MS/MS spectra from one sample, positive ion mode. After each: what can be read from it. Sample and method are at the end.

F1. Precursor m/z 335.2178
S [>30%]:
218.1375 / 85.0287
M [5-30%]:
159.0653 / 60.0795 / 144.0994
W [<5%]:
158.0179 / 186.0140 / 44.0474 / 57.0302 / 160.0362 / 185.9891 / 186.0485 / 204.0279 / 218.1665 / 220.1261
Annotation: Low-mass fragments fit 85.0287 C4H5O2+, 60.0795 C3H10N+. Formula candidates: C15H31N2O6+ 0.14. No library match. Observed at 273 s.

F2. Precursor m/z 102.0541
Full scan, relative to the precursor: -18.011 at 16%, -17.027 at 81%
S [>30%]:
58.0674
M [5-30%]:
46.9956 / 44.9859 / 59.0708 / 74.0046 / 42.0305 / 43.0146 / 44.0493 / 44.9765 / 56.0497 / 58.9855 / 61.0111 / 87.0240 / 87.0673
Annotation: Low-mass fragments fit 56.0497 C3H6N+, 44.0493 C2H6N+. Formula: undetermined. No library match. Observed at 273 s.

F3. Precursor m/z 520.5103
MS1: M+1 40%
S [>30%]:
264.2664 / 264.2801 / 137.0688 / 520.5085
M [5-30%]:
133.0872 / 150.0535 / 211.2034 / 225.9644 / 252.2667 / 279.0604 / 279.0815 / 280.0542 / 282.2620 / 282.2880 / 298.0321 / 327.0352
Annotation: Composition C34H66NO2+; not identified further. This scan alone may not settle the call. Confidence 0.97. Observed at 274 s.
Annotated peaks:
520.5085 = precursor
264.2664 = C18H34N+
252.2667 = C17H34N+
211.2034 = C14H27O+

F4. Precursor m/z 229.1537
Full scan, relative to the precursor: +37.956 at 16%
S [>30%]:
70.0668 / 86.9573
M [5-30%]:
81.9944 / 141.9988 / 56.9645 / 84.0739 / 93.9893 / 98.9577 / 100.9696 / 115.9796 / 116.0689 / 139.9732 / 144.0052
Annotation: Tentative composition C11H21N2O3+. This scan alone may not settle the call. Much of the strong signal is not assigned to this ion. Observed at 274 s.

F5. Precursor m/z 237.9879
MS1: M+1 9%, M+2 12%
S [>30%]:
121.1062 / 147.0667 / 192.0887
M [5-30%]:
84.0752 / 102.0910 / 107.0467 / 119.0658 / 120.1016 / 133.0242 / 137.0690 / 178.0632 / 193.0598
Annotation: Likely inorganic or metal-containing ion. This scan alone may not settle the call. Confidence 0.78. Observed at 274 s.

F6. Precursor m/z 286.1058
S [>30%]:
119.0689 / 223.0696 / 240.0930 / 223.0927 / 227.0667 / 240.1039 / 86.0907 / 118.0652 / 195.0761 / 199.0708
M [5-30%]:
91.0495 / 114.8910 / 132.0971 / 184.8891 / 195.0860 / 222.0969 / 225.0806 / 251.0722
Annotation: Tentative composition C16H16NO4+. This scan alone may not settle the call. Much of the strong signal is not assigned to this ion. Observed at 274 s.

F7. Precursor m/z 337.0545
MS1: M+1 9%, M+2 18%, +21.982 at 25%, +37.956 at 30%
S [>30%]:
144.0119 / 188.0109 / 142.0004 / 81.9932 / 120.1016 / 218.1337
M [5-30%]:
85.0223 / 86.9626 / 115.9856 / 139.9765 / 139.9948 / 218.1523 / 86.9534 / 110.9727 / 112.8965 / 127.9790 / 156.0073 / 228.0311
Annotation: Low-mass fragments fit 120.1016 C5H14NO2+. Formula candidates: C9H14N4O8P+ 0.23. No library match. Observed at 274 s.

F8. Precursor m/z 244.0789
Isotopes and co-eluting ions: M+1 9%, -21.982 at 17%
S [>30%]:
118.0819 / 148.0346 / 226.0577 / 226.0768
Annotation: Composition C8H15NNaO6+; not identified further. This ion alone may not settle the call. Much of the strong signal is not assigned to this ion. Observed at 275 s.

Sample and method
Organism or sample type: Homo sapiens
Acquired on: ABI Sciex 6600 TripleTOF
Study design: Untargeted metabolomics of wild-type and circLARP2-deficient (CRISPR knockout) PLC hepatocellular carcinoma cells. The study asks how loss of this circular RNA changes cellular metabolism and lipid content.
Sample metadata: material: Cultured cells; genotype: wild type; strain: PLC/PRF/5 (PLC) hepatocellular carcinoma cell line; chromatography: HILIC; ACQUITY UPLC BEH Amide (100 x 2.1mm,1.7um)
Study: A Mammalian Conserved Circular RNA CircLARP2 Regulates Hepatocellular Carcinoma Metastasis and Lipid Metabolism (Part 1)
